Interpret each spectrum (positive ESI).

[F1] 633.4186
above 50% of base peak: 259.170 [C17H23O2+], 465.231 [C19H38NaO11+]. 20-50%: 466.242.
Result: [M+Na]+ of C31H62O11; a weak lead is CCCCCCCCCCCCOCCOCCOCCOCCOCCOCCOCCOCCOCC(=O)OC or something close to it. Likely class: Carboxylic acids and derivatives. This ion alone may not settle the call. Confidence 0.61. Elutes at 20.0 min.

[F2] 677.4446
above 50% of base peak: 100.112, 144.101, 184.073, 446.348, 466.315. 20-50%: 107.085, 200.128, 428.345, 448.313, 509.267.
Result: Small ions: 107.085 C8H11+, 100.112 C6H14N+. Elutes at 19.9 min.

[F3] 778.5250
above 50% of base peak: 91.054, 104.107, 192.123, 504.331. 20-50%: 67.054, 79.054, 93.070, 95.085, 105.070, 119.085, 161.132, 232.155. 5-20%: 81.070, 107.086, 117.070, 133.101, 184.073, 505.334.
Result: Small ions: 133.101 C10H13+, 119.085 C9H11+, 117.070 C9H9+, 107.086 C8H11+, 105.070 C8H9+, 104.107 C5H14NO+, 95.085 C7H11+, 93.070 C7H9+, 91.054 C7H7+, 81.070 C6H9+, 79.054 C6H7+, 67.054 C5H7+. Often a marker: 104.107 (choline), 91.054 (benzyl or tropylium); isomers are possible. Elutes at 19.7 min.

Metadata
Source given for the study: environmental samples
Acquired on: Q Exactive
Preparation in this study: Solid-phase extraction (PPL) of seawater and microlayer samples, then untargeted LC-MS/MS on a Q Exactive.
Extract: solid-phase extraction (PPL)
Material: total organic matter
Setting: seaspray mesocosm
Study: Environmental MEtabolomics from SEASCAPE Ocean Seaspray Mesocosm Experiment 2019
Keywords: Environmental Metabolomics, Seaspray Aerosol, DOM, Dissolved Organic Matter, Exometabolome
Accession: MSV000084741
